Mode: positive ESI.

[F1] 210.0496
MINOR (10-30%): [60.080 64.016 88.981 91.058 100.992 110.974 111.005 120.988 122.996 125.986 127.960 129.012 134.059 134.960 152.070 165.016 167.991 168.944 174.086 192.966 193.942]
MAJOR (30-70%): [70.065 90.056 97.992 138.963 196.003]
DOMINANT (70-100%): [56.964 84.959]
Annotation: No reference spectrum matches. Formula: undetermined. Low-mass fragments fit 90.056 C3H8NO2+, 60.080 C3H10N+. RT 244 s.

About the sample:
Species named by the depositors: Homo sapiens
Instrument: 6545 Q-TOF LC/MS
Study: Metabolomics Workbench ST001610 - GNPS Control (DMSO 0.1%; v/v) and 10 uM DRB18 treated A549 lung cancer cells in vitro for 48 hours
Repository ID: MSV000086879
